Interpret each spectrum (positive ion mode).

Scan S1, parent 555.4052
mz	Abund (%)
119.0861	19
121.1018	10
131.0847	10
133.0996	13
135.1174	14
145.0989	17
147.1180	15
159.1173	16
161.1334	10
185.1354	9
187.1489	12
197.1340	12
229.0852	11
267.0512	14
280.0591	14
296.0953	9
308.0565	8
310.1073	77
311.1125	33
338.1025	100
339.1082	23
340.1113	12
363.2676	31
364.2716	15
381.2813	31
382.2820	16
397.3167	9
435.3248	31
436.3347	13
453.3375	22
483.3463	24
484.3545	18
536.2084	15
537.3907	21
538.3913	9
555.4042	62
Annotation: Best ion formula, uncertain: C35H55O5+. Another ion of the same compound would help confirm this. RT = 522 s

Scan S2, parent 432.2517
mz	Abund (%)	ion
86.0614	2
94.0628	3	C4H9NNa+
97.1036	2
105.0702	2	C8H9+
107.0858	2	C8H11+
123.1286	2
159.0447	3	C10H7O2+
171.1212	2
175.1147	2
181.0863	4	C10H13O3+
183.0408	2	C10H8NaO2+
193.1082	2
202.0478	30	C9H9NNaO3+
203.0503	6
203.1783	3	C15H23+
204.1769	2
215.0607	2
229.0869	6	C14H13O3+
242.0883	2
254.1127	5
267.1055	4
270.1131	40	C16H16NO3+
271.1116	7
277.1721	2
279.1031	4
285.2216	2	C20H29O+
299.1928	2
333.0856	4
343.2177	5
343.6758	2
358.1562	2
364.1558	9
364.1959	4
387.0718	3
392.2340	2
432.2522	100	C26H35NNaO3+ precursor
Annotation: Best ion formula, uncertain: C26H35NNaO3+. Another ion of the same compound would help confirm this. (p = 0.74). RT = 523 s

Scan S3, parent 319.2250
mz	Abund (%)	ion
83.0461	2
83.0842	2
85.0674	2
91.9529	3
105.0706	7	C8H9+
107.0874	4
109.0997	7
117.0684	7
119.0845	8	C9H11+
121.0999	4
128.0604	2
130.0806	5
139.1115	4	C9H15O+
143.0900	4
145.0736	4
145.1006	62	C11H13+
146.1053	2
149.1347	4
159.1191	3
160.1210	4
161.0963	2
161.1333	24	C12H17+
162.1334	2
177.0454	2
193.0386	2
201.1646	15	C15H21+
202.1720	4
219.1755	3
243.1047	2
259.0958	6
269.1423	3
281.0865	3
298.1971	4
303.2413	4
315.1129	3
319.2240	100	C18H32NaO3+ precursor
Annotation: Best ion formula, uncertain: C18H32NaO3+. A better scan would help confirm this. (p = 0.85). RT = 524 s

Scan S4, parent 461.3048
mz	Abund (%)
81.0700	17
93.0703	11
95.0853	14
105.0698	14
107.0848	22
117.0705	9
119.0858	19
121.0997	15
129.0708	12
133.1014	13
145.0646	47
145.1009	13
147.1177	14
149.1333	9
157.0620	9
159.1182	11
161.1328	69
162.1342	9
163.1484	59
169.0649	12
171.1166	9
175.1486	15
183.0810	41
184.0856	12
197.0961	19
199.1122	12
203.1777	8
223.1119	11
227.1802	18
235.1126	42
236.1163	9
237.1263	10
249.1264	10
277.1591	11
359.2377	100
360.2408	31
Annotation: Formula candidates: C31H41O3+, score 0.69. Top candidate: [M+H]+ of C31H40O3. Assuming C31H41O3+: main product ions: 359.2377 C26H31O+, 277.1591 C20H21O+, 249.1264 C18H17O+, 237.1263 C17H17O+, 235.1126 C17H15O+, 227.1802 C17H23+, 223.1119 C16H15O+, 199.1122 C14H15O+, 197.0961 C14H13O+, 183.0810 C13H11O+, 175.1486 C13H19+, 171.1166 C13H15+, 169.0649 C12H9O+, 163.1484 C12H19+, 161.1328 C12H17+, 149.1333 C11H17+, 147.1177 C11H15+, 145.1009 C11H13+, 145.0646 C10H9O+, 133.1014 C10H13+, 119.0858 C9H11+, 117.0705 C9H9+, 107.0848 C8H11+, 105.0698 C8H9+, 95.0853 C7H11+, 93.0703 C7H9+, 81.0700 C6H9+. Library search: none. RT = 525 s

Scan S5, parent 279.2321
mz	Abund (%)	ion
79.0535	4	C6H7+
81.0698	49	C6H9+
91.0523	3
93.0679	7
95.0854	66	C7H11+
97.0639	3	C6H9O+
107.0833	6
109.0659	3
109.1013	55	C8H13+
110.1035	5
121.1002	5	C9H13+
123.1166	39	C9H15+
124.1195	6
137.1321	19	C10H17+
138.1359	3
141.0928	3
147.1170	7	C11H15+
151.1478	5	C11H19+
161.1318	3	C12H17+
163.1140	3
163.1479	5	C12H19+
165.1309	5
173.1352	8
177.1225	3
179.1449	4
181.1238	3
187.1524	4
195.1386	7	C12H19O2+
201.1621	3
205.1598	4
209.1514	6
223.1688	10	C14H23O2+
237.1908	4
243.2102	3	C18H27+
261.2228	11
279.2321	100	C18H31O2+ precursor
Annotation: Probably FA 18:3, C18H30O2, as [M+H]+. (p = 0.81). RT = 530 s

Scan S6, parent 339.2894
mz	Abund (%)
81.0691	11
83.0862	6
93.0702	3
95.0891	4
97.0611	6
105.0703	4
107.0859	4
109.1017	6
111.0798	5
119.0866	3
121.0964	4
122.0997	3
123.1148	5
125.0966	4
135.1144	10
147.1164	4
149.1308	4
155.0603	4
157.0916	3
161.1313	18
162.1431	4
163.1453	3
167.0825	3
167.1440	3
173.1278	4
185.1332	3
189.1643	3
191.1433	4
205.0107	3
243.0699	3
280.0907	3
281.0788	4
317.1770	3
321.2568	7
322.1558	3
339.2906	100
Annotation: Best ion formula, uncertain: C21H39O3+. RT = 531 s

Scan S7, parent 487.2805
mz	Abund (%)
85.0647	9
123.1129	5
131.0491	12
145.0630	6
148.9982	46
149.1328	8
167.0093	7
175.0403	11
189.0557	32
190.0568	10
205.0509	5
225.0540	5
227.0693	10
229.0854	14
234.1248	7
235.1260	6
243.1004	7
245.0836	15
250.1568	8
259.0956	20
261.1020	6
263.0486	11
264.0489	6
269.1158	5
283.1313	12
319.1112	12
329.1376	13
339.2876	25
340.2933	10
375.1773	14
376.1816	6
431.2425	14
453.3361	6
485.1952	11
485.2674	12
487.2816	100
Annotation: Best ion formula, uncertain: C23H45NaO7P+. A better scan would help confirm this. RT = 533 s

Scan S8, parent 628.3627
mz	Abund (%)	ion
93.0707	4	C7H9+
105.0705	4	C8H9+
121.0275	16	C7H5O2+
145.0673	7
145.1002	3
150.0539	11	C8H8NO2+
155.0857	9	C12H11+
158.0727	4
159.0814	3
159.1174	3
161.1305	9
163.1487	5	C12H19+
166.0500	93	C8H8NO3+
167.0530	10
171.0793	4
172.0893	3
173.0957	23	C12H13O+
179.0829	4
182.0727	3
187.1088	3
189.0568	3
197.1007	3
213.0552	4	C13H9O3+
215.1065	11	C14H15O2+
229.0891	4
234.1155	5
328.1906	14	C20H26NO3+
334.1179	3
377.2264	3
396.2526	100	C25H34NO3+
397.2003	3
397.2565	27
398.2543	4
626.3519	3
626.4584	3
628.3618	38	C39H50NO6+ precursor
Annotation: Best ion formula, uncertain: C39H50NO6+. (p = 0.65). RT = 534 s

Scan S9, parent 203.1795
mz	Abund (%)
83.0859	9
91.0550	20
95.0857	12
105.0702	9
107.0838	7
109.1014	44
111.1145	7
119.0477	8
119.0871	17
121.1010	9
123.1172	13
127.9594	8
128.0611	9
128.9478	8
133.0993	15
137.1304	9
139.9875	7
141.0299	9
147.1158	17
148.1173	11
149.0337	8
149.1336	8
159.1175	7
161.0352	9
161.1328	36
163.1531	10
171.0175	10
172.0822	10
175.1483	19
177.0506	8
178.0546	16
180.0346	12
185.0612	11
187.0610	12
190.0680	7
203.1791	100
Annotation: The ion is C15H23+. RT = 535 s

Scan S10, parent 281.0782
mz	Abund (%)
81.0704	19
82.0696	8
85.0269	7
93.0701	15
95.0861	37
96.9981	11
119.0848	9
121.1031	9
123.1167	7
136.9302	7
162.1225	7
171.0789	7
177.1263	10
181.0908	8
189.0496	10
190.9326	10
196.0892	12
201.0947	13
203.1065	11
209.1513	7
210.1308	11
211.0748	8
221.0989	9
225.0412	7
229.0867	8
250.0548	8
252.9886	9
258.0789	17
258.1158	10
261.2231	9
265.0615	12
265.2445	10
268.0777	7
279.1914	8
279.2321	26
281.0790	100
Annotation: Best ion formula, uncertain: C15H14NaO4+. A better scan would help confirm this. RT = 535 s

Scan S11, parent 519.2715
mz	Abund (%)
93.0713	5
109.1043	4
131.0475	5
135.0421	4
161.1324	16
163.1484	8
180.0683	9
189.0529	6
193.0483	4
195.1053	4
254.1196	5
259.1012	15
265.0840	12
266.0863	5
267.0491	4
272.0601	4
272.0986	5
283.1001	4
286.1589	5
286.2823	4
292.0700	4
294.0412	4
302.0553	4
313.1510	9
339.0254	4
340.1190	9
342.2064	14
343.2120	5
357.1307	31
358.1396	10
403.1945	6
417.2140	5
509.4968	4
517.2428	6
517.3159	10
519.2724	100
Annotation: Best ion formula, uncertain: C30H40NaO6+. Another ion of the same compound would help confirm this. RT = 538 s

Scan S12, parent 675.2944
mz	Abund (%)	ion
133.1010	3	C10H13+
181.0914	4
197.1109	2
217.1205	3	C12H18NaO2+
227.1019	2
228.0394	4
229.0798	2
233.1163	2	C14H17O3+
243.1029	4
255.1050	2
265.0845	13
266.0886	2
266.1543	3
269.1483	3
273.0651	3
291.0966	4
309.1104	2
337.1340	3
365.1392	17	C22H21O5+
366.1384	5
367.1532	2
402.1808	2
405.1991	3
433.2001	54
434.2031	12
435.2129	6	C25H32NaO5+
436.2162	3
446.2141	2
458.2087	3
485.1875	3
494.1649	3
607.2322	5
672.1829	2
672.3020	4
673.3409	2
675.2941	100	C40H44NaO8+ precursor
Annotation: Best ion formula, uncertain: C40H44NaO8+. (p = 0.53). RT = 539 s

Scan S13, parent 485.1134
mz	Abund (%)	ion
121.1042	5
131.0479	11	C4H9FNaO2+
148.9948	8
162.1369	8
189.0531	31	C9H10NaO3+
190.0613	7
202.1343	4	C14H18O+•
203.0689	5	C10H13F2S+
203.1814	5
205.0514	5	C6H12F3O2S+
211.0748	4
213.0316	4
223.0373	4
227.0689	4
229.0838	16
243.0967	6
245.1237	5
255.1021	4
259.0424	4	C14H11O3S+
259.0972	31
265.0845	19
266.0859	4
270.0858	5
281.1170	6
283.1343	9
299.0742	4	C17H15O3S+
301.0645	5
305.7864	4
324.6643	4
339.2832	15
375.2612	5
471.1608	4
483.1718	4
483.2433	5
483.3696	7
485.1130	100	C23H21F3N2NaO3S+ precursor
Annotation: Best ion formula, uncertain: C23H21F3N2NaO3S+. Another ion of the same compound would help confirm this. (p = 0.56). RT = 541 s

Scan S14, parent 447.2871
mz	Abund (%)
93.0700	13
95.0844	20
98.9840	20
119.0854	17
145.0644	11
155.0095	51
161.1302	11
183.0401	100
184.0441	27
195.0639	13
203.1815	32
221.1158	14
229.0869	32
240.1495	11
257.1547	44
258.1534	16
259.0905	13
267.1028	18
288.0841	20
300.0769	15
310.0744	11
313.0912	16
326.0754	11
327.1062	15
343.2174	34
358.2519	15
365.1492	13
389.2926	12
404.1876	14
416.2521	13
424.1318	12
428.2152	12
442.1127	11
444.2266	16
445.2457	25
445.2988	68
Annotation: Best ion formula, uncertain: C25H39N2O5+. A better scan would help confirm this. Some main peaks are unassigned, so the spectrum may be mixed. RT = 542 s

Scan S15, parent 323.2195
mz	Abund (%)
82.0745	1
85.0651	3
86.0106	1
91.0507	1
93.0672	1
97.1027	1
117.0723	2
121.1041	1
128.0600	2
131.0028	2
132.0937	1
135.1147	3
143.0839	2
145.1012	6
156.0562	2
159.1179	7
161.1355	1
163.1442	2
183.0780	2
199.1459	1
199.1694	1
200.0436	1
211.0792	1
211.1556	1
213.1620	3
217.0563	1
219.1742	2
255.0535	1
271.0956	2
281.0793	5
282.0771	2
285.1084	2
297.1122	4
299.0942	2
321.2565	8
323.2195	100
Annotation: Best ion formula, uncertain: C17H32NaO4+. Another ion of the same compound would help confirm this. RT = 543 s

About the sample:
Organism: Citrus sinensis
Mass spectrometer: maXis 4G
Study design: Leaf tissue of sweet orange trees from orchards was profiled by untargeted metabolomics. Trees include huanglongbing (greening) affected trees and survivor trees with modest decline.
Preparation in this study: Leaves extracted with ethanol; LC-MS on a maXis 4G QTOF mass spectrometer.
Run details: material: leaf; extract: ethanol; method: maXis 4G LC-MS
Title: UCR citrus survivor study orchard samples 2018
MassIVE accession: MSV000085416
